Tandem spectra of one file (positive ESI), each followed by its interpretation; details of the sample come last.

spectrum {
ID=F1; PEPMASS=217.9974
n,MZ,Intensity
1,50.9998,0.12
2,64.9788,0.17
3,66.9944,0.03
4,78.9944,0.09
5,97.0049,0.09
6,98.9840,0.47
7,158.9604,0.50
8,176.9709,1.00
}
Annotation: Tentative composition C3H10NO6P2+. Class: Organic phosphonic acids and derivatives. Confidence 0.68. Retention time: 1064 s.
Peak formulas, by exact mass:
- 97.0049 CH6O3P+
- 158.9604 CH5O5P2+ (loss of C2H5NO)
- 176.9709 CH7O6P2+ (loss of C2H3N)

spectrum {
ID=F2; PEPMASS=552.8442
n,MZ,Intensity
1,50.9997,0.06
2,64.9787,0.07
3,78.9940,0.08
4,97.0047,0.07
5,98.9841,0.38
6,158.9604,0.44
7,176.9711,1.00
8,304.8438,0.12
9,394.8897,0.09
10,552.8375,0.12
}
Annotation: Likely inorganic or metal-containing ion. Confidence 0.80. Retention time: 1070 s.

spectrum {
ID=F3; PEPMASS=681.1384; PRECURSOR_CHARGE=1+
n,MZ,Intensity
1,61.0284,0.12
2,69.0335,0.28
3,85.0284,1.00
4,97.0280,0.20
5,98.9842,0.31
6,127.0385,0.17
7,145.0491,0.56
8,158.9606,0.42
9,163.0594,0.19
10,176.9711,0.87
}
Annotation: Low-mass fragments fit 127.0385 C6H7O3+, 97.0280 C5H5O2+, 85.0284 C4H5O2+, 69.0335 C4H5O+, 61.0284 C2H5O2+. Formula: undetermined. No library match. Retention time: 1073 s.

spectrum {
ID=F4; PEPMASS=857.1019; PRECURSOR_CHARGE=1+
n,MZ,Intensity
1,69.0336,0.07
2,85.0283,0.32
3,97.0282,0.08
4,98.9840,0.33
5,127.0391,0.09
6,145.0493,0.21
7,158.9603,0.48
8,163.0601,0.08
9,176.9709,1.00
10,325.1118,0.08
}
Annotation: Low-mass fragments fit 163.0601 C6H11O5+, 145.0493 C6H9O4+, 127.0391 C6H7O3+, 97.0282 C5H5O2+, 85.0283 C4H5O2+, 69.0336 C4H5O+. Formula: undetermined. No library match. Retention time: 1065 s.

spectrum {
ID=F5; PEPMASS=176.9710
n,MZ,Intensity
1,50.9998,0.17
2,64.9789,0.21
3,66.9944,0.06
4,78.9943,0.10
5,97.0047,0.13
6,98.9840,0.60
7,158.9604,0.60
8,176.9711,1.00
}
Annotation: Ion formula CH7O6P2+; adduct and structure open. Confidence 0.99. Retention time: 1032 s.
Peak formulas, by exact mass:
- 97.0047 CH6O3P+ (loss of HPO3)
- 158.9604 CH5O5P2+ (loss of H2O)
- 176.9711 precursor

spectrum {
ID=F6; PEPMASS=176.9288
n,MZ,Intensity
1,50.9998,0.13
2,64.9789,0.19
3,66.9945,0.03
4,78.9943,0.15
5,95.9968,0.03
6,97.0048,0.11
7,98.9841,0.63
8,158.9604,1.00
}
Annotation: Likely inorganic or metal-containing ion. Confidence 0.80. Retention time: 1069 s.

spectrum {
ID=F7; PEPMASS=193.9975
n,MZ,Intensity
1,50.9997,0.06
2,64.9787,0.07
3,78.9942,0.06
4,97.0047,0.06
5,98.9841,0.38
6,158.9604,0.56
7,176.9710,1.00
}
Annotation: Likely Medronic acid, O=P(O)(O)CP(=O)(O)O (CH6O6P2, [M+NH4]+). Class: Organic phosphonic acids and derivatives. Confidence 0.80. Retention time: 1081 s.
Chance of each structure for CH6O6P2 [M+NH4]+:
- Medronic acid, O=P(O)(O)CP(=O)(O)O (80%)
- not listed (20%)
Peak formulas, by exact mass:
- 97.0047 CH6O3P+ (loss of H4NO3P)
- 158.9604 CH5O5P2+ (loss of H2O + NH3)
- 176.9710 CH7O6P2+ (loss of NH3)

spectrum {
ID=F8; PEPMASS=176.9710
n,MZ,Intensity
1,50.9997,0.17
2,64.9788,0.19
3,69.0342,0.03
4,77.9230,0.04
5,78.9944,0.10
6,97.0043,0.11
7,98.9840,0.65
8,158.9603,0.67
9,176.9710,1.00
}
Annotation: Likely Medronic acid, O=P(O)(O)CP(=O)(O)O (CH6O6P2, [M+H]+). Confidence 0.80. Retention time: 1040 s.
Chance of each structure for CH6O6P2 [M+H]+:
- Medronic acid, O=P(O)(O)CP(=O)(O)O (80%)
- not listed (20%)
Peak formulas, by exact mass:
- 97.0043 CH6O3P+ (loss of HPO3)
- 158.9603 CH5O5P2+ (loss of H2O)
- 176.9710 precursor

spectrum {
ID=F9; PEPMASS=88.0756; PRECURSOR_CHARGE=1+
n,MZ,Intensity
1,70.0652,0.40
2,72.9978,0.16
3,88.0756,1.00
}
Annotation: Likely formula C4H9NO ([M+H]+, ion C4H10NO+). A better scan would help confirm this. Confidence 0.91. Retention time: 1048 s.
Chance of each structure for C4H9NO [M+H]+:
- 2-(1-Aziridinyl)ethanol, OCCN1CC1 (24%)
- 3-aminobut-3-en-2-ol, C=C(N)C(C)O (5%)
- (1-methylaziridin-2-yl)methanol, CN1CC1CO (4%)
- not listed (67%)
Peak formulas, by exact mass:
- 70.0652 C4H8N+ (loss of H2O)
- 88.0756 precursor

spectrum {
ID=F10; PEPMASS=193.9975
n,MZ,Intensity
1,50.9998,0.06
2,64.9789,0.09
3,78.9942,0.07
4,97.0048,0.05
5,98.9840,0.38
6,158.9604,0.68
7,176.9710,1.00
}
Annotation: Likely Medronic acid, O=P(O)(O)CP(=O)(O)O (CH6O6P2, [M+NH4]+). Confidence 0.80. Retention time: 1072 s.
Chance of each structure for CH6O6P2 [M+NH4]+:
- Medronic acid, O=P(O)(O)CP(=O)(O)O (80%)
- not listed (20%)
Peak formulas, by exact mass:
- 97.0048 CH6O3P+ (loss of H4NO3P)
- 158.9604 CH5O5P2+ (loss of H2O + NH3)
- 176.9710 CH7O6P2+ (loss of NH3)

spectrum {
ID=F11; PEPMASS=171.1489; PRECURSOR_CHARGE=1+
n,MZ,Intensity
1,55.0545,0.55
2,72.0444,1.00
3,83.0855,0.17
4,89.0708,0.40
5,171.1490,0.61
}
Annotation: Likely 3-Cyclohexyl-1,1-dimethylurea, CN(C)C(=O)NC1CCCCC1 (C9H18N2O, [M+H]+). Confidence 0.71. Retention time: 1046 s.
Chance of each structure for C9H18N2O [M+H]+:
- 3-Cyclohexyl-1,1-dimethylurea, CN(C)C(=O)NC1CCCCC1 (71%)
- not listed (29%)
Peak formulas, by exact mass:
- 55.0545 C4H7+
- 72.0444 C3H6NO+ (loss of C6H13N)
- 83.0855 C6H11+ from *C1CCCCC1
- 89.0708 C3H9N2O+ (loss of C6H10)
- 171.1490 precursor

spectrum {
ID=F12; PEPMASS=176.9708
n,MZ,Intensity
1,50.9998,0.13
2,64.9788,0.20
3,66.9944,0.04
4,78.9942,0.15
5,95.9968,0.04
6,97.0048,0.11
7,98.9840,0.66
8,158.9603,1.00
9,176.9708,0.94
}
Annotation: Likely Medronic acid, O=P(O)(O)CP(=O)(O)O (CH6O6P2, [M+H]+). Class: Organic phosphonic acids and derivatives. Confidence 0.80. Retention time: 1066 s.
Chance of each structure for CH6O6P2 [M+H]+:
- Medronic acid, O=P(O)(O)CP(=O)(O)O (80%)
- not listed (20%)
Peak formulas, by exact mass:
- 97.0048 CH6O3P+ (loss of HPO3)
- 158.9603 CH5O5P2+ (loss of H2O)
- 176.9708 precursor

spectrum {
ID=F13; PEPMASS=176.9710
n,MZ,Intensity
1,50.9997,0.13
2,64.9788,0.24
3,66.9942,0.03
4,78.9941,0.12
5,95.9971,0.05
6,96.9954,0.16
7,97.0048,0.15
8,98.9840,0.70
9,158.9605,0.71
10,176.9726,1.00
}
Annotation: Neutral losses: H2O to 158.9605, HPO3 to 97.0048, H3PO4 to 78.9941. Formula candidates: C3H7KO4P+ (80% of fragment height). If right, neutral C3H7O4P, [M+K]+. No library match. Retention time: 1049 s.

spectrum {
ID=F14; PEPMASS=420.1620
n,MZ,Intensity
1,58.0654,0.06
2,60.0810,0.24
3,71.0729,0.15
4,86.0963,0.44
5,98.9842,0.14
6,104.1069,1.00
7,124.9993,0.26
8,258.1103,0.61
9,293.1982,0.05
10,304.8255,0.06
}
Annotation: Neutral losses: C6H10O5 to 258.1103. Formula candidates: C19H27NNaO8+ (91% of fragment height). If right, neutral C19H27NO8, [M+Na]+. Assuming C19H27NNaO8+: fragments: 258.1103 C13H17NNaO3+, 104.1069 C5H14NO+, 86.0963 C5H12N+, 60.0810 C3H10N+, 58.0654 C3H8N+. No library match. Retention time: 1046 s.

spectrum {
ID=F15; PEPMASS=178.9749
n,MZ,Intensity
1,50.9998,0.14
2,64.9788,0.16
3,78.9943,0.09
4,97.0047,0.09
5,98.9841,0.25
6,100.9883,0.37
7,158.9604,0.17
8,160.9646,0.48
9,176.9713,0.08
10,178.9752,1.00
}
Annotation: Neutral losses: H2O to 160.9646. Formula: undetermined. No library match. Retention time: 1065 s.

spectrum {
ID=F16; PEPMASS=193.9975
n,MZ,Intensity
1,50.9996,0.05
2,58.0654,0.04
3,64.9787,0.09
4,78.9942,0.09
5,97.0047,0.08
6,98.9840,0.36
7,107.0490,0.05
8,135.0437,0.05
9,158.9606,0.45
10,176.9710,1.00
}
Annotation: Likely Medronic acid, O=P(O)(O)CP(=O)(O)O (CH6O6P2, [M+NH4]+). Confidence 0.79. Retention time: 1063 s.
Chance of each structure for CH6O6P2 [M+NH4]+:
- Medronic acid, O=P(O)(O)CP(=O)(O)O (79%)
- not listed (21%)
Peak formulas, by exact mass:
- 97.0047 CH6O3P+ (loss of H4NO3P)
- 158.9606 CH5O5P2+ (loss of H2O + NH3)
- 176.9710 CH7O6P2+ (loss of NH3)

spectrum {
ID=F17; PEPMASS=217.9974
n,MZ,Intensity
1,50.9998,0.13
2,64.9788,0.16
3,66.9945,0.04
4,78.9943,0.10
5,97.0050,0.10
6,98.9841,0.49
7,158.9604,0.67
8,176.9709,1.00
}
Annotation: Tentative composition C3H10NO6P2+. Confidence 0.68. Retention time: 1072 s.
Peak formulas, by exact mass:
- 97.0050 CH6O3P+
- 158.9604 CH5O5P2+ (loss of C2H5NO)
- 176.9709 CH7O6P2+ (loss of C2H3N)

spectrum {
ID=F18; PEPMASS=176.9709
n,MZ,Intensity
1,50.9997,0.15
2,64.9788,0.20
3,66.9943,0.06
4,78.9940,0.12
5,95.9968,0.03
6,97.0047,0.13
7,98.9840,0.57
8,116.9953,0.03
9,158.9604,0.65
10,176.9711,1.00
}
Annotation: Likely Medronic acid, O=P(O)(O)CP(=O)(O)O (CH6O6P2, [M+H]+). Confidence 0.80. Retention time: 1057 s.
Chance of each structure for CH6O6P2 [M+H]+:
- Medronic acid, O=P(O)(O)CP(=O)(O)O (80%)
- not listed (20%)
Peak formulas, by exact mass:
- 97.0047 CH6O3P+ (loss of HPO3)
- 158.9604 CH5O5P2+ (loss of H2O)
- 176.9711 precursor

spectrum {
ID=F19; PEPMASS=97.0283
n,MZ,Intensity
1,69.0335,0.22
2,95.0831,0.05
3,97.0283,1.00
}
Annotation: Likely formula C5H4O2 ([M+H]+, ion C5H5O2+). A better scan would help confirm this. Confidence 0.86. Retention time: 1062 s.
Chance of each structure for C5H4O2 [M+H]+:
- Furfural, O=Cc1ccco1 (35%)
- 2-methyl-3-oxocyclopropene-1-carbaldehyde, Cc1c(C=O)c1=O (4%)
- not listed (61%)
Peak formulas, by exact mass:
- 69.0335 C4H5O+ (loss of CO)
- 97.0283 precursor

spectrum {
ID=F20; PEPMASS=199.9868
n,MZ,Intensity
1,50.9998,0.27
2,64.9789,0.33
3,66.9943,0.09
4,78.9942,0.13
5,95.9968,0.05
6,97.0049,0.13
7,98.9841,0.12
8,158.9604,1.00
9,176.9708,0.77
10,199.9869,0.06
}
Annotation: Likely inorganic or metal-containing ion. Confidence 0.65. Retention time: 1065 s.

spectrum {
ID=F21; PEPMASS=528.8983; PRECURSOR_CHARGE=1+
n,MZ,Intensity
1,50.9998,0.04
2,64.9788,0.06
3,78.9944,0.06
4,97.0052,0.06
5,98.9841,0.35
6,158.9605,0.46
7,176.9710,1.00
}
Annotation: Likely inorganic or metal-containing ion. Confidence 0.80. Retention time: 1073 s.

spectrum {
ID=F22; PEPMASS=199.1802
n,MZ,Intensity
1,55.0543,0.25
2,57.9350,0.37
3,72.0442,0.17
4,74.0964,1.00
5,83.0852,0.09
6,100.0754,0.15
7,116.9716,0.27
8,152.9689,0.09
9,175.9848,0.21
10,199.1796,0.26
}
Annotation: Tentative composition C11H23N2O+. The call may need more than this one scan. Confidence 0.84. Retention time: 1049 s.
Chance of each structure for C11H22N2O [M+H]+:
- 3-cyclohexyl-1,1-diethylurea, CCN(CC)C(=O)NC1CCCCC1 (14%)
- not listed (86%)
Peak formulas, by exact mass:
- 55.0543 C4H7+
- 72.0442 C3H6NO+
- 74.0964 C4H12N+
- 83.0852 C6H11+
- 100.0754 C5H10NO+ (loss of C6H13N)
- 199.1796 precursor

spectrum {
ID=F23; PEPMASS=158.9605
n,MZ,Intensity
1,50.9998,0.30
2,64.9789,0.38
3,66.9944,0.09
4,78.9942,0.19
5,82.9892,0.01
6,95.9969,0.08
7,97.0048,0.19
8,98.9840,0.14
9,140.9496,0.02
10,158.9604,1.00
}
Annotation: Tentative composition CH5O5P2+. Confidence 0.64. Retention time: 1073 s.
Chance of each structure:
- O=P1(O)CP(=O)(O)O1 as [M+H]+ (7%)
- hydroxy-oxo-(phosphonomethyl)phosphanium, O=[P+](O)CP(=O)(O)O as [M]+ (6%)
- not listed (87%)
Peak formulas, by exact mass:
- 140.9496 CH3O4P2+ (loss of H2O)
- 158.9604 precursor

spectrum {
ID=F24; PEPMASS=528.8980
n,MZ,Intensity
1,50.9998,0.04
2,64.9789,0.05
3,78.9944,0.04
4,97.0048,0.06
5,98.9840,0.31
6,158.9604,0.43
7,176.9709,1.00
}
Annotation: Likely inorganic or metal-containing ion. Confidence 0.80. Retention time: 1065 s.

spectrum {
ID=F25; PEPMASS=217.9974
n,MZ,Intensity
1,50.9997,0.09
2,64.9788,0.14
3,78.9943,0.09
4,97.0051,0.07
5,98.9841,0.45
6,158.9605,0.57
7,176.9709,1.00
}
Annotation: Tentative composition C3H10NO6P2+. Confidence 0.68. Retention time: 1081 s.
Peak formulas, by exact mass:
- 97.0051 CH6O3P+
- 158.9605 CH5O5P2+ (loss of C2H5NO)
- 176.9709 CH7O6P2+ (loss of C2H3N)

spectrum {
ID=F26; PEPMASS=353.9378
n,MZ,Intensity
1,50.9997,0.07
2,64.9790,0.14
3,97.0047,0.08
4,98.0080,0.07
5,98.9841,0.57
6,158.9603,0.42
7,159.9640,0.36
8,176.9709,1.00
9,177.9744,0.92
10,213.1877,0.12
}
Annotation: Likely inorganic or metal-containing ion. Confidence 0.80. Retention time: 1074 s.

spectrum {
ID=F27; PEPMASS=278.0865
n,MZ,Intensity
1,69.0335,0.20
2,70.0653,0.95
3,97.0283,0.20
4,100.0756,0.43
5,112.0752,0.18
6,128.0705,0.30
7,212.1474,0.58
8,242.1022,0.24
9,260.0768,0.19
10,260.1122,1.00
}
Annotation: Tentative composition C10H16NO8+. Confidence 0.89. Retention time: 1029 s.
Peak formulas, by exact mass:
- 69.0335 C4H5O+
- 70.0653 C4H8N+
- 97.0283 C5H5O2+
- 100.0756 C5H10NO+
- 112.0752 C6H10NO+
- 128.0705 C6H10NO2+
- 260.0768 C10H14NO7+ (loss of H2O)

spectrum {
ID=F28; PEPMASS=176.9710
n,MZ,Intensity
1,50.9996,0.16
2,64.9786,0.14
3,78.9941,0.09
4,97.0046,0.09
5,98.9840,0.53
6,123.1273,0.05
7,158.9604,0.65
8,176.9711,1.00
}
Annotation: Likely Medronic acid, O=P(O)(O)CP(=O)(O)O (CH6O6P2, [M+H]+). Confidence 0.80. Retention time: 1015 s.
Chance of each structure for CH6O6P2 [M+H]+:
- Medronic acid, O=P(O)(O)CP(=O)(O)O (80%)
- not listed (20%)
Peak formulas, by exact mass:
- 97.0046 CH6O3P+ (loss of HPO3)
- 158.9604 CH5O5P2+ (loss of H2O)
- 176.9711 precursor

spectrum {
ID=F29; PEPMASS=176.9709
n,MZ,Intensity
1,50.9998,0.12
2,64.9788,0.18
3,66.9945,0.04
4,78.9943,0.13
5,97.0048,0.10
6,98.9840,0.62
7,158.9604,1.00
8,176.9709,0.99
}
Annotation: Likely Medronic acid, O=P(O)(O)CP(=O)(O)O (CH6O6P2, [M+H]+). Confidence 0.80. Retention time: 1075 s.
Chance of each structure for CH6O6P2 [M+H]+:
- Medronic acid, O=P(O)(O)CP(=O)(O)O (80%)
- not listed (20%)
Peak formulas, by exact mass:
- 97.0048 CH6O3P+ (loss of HPO3)
- 158.9604 CH5O5P2+ (loss of H2O)
- 176.9709 precursor

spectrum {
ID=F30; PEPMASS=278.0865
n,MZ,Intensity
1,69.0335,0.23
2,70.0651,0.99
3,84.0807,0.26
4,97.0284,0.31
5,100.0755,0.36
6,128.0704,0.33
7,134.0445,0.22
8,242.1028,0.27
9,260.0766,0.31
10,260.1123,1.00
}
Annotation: Tentative composition C10H16NO8+. Confidence 0.89. Retention time: 1038 s.
Peak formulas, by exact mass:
- 69.0335 C4H5O+
- 70.0651 C4H8N+
- 84.0807 C5H10N+
- 97.0284 C5H5O2+
- 100.0755 C5H10NO+
- 128.0704 C6H10NO2+
- 134.0445 C4H8NO4+
- 260.0766 C10H14NO7+ (loss of H2O)

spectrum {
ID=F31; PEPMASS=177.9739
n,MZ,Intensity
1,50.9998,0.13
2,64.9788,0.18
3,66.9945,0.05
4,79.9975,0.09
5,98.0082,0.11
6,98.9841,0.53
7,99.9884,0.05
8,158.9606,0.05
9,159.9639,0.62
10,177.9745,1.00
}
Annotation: Ion formula CH7O6P2+; adduct and structure open. What was isolated is the M+1 isotope of that ion. Retention time: 1066 s.

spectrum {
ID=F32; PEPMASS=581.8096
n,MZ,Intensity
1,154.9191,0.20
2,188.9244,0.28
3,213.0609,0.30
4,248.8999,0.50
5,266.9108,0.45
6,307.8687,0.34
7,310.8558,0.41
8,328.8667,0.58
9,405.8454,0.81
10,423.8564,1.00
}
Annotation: Likely inorganic or metal-containing ion. Confidence 0.80. Retention time: 1075 s.

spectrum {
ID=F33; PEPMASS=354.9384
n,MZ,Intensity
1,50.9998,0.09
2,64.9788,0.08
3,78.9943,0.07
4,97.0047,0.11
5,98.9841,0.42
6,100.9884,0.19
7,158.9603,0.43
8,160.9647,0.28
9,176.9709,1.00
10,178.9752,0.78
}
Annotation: Likely inorganic or metal-containing ion. Confidence 0.80. Retention time: 1075 s.

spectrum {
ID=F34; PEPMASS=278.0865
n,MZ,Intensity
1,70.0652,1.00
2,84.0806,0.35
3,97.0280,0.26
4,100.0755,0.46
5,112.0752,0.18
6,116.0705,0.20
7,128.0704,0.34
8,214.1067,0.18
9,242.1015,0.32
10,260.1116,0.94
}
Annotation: Tentative composition C10H16NO8+. Confidence 0.89. Retention time: 1056 s.
Peak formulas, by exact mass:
- 70.0652 C4H8N+
- 84.0806 C5H10N+
- 97.0280 C5H5O2+
- 100.0755 C5H10NO+
- 112.0752 C6H10NO+
- 116.0705 C5H10NO2+
- 128.0704 C6H10NO2+

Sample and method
Acquired on: Q Exactive
Sample: run type: pooled QC; method: positive mode, MS2
Title: "BeerOmics" Cold Spring Harbor metabolomics course
Tags: beeromics, beer
MassIVE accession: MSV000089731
